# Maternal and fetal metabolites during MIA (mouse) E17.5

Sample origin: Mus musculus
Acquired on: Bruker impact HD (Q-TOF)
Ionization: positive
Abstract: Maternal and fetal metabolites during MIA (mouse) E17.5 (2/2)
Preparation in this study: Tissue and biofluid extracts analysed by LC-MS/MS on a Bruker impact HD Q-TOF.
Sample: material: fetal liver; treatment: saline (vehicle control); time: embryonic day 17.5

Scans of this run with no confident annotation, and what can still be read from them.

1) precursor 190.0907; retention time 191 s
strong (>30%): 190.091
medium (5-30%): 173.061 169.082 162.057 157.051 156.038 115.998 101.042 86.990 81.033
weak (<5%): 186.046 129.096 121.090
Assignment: Composition C8H16NO2S+; not identified further. This scan alone may not settle the call.

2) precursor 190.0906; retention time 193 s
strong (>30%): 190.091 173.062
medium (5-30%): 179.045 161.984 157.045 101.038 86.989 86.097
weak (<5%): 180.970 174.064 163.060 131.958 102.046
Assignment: Likely formula C8H15NO2S ([M+H]+, ion C8H16NO2S+).

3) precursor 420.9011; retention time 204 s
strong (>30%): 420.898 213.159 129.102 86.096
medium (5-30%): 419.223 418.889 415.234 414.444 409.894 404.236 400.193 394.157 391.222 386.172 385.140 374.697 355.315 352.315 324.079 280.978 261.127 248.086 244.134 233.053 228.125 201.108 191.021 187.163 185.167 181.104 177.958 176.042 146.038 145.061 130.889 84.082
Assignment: By mass alone: 86.096 C5H12N+, 84.082 C5H10N+.

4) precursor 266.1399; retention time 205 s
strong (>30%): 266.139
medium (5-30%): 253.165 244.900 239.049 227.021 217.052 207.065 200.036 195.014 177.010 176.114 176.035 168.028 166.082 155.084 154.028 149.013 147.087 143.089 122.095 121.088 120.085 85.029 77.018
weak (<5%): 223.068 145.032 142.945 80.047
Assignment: Tentative composition C14H20NO4+. This scan alone may not settle the call.

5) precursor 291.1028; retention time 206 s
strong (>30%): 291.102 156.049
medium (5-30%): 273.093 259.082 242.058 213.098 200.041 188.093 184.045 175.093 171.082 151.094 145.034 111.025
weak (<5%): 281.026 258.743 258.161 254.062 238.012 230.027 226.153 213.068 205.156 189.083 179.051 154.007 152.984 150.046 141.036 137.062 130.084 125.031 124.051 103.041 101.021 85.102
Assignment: Mass differences fit H2O to 273.093, C3H9NO2 to 200.041. By mass alone: 85.102 C6H13+.

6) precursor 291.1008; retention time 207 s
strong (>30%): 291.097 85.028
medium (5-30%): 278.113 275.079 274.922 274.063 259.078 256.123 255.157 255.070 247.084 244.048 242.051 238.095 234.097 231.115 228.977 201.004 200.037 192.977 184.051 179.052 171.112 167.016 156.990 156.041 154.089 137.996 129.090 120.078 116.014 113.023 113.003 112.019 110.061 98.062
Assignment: Mass differences fit C3H9NO2 to 200.037. By mass alone: 113.023 C5H5O3+, 110.061 C6H8NO+.

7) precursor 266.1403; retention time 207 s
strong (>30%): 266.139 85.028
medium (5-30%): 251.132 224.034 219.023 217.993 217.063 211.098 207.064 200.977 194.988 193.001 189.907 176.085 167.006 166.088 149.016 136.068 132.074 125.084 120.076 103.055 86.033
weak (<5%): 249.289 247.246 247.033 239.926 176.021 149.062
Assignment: Tentative composition C14H20NO4+. This scan alone may not settle the call.

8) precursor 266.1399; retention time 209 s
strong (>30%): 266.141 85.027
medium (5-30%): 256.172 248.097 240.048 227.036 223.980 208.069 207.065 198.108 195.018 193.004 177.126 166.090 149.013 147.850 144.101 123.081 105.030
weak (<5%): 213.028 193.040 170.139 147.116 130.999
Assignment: Tentative composition C14H20NO4+.

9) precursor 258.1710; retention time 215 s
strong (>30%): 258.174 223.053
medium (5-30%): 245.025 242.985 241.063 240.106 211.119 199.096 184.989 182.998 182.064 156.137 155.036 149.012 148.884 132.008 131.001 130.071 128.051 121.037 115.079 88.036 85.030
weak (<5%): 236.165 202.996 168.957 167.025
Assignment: Mass differences fit C3H9N to 199.096. By mass alone: 85.030 C4H5O2+.

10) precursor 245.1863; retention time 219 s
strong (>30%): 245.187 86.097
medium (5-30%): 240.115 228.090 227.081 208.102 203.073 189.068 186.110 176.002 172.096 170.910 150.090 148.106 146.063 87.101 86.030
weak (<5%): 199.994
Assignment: Likely formula C12H24N2O3 ([M+H]+, ion C12H25N2O3+). Class: Carboxylic acids and derivatives. Estimated probability 0.76.
Structure candidates for C12H24N2O3 [M+H]+, most likely first: Leucylleucine, CC(C)CC(N)C(=O)NC(CC(C)C)C(=O)O 0.21; H-Leu-Ile-OH, CCC(C)C(NC(=O)C(N)CC(C)C)C(=O)O 0.03; not listed 0.76
Peak assignments: 86.097 C5H12N+ loss of C7H13NO3; 172.096 C8H14NO3+ loss of C4H11N; 245.187 C12H25N2O3+ precursor

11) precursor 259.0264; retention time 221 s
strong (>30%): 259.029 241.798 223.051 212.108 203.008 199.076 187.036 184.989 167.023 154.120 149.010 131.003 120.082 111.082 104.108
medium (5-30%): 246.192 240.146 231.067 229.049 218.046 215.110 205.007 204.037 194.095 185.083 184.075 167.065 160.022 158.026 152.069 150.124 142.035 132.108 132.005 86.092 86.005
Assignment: Mass differences fit HCl to 223.051.

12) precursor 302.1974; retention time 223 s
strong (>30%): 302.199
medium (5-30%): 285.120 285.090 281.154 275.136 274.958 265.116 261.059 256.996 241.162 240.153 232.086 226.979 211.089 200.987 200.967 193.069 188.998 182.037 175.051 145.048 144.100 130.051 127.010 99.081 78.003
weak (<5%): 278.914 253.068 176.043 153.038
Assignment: Composition C15H28NO5+; not identified further. This scan alone may not settle the call.

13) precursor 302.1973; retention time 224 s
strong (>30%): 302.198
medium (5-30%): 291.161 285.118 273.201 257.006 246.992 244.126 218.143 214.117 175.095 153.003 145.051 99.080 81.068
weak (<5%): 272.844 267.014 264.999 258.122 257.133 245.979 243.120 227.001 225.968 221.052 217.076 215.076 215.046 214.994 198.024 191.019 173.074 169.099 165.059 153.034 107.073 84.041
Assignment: Composition C15H28NO5+; not identified further. This scan alone may not settle the call.

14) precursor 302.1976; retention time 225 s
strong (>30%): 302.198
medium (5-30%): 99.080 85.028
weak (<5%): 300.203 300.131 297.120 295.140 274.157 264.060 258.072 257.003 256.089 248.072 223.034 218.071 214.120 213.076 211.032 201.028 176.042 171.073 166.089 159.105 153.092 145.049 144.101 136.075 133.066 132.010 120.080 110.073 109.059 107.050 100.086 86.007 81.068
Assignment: Tentative composition C15H28NO5+. This scan alone may not settle the call. Estimated probability 0.73.
Peak assignments: 85.028 C4H5O2+; 99.080 C6H11O+; 107.050 C7H7O+ loss of C8H21NO4; 120.080 C8H10N+ loss of C7H18O5; 136.075 C8H10NO+ loss of C7H18O4; 144.101 C7H14NO2+ loss of C8H14O3; 145.049 C6H9O4+ loss of C9H19NO; 302.198 C15H28NO5+ precursor

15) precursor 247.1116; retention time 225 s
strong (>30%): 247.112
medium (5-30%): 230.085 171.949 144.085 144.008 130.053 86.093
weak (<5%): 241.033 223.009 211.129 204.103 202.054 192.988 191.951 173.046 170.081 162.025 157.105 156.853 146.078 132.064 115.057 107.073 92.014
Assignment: Likely formula C10H18N2O3S ([M+H]+, ion C10H19N2O3S+). This scan alone may not settle the call. Estimated probability 0.77.
Peak assignments: 115.057 C6H11S+ loss of C4H8N2O3; 144.085 C7H14NS+ loss of C3H5NO3; 157.105 C9H17S+ loss of CH2N2O3; 170.081 C8H12NO3+ loss of C2H7NS; 202.054 C8H12NO3S+ loss of C2H7N; 230.085 C10H16NO3S+ loss of NH3; 247.112 C10H19N2O3S+ precursor

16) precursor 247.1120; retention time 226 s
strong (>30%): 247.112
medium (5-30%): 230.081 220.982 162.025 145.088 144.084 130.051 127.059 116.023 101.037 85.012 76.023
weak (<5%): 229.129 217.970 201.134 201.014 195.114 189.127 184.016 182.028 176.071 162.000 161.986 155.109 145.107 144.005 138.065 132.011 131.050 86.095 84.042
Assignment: Tentative composition C10H19N2O3S+. This scan alone may not settle the call.
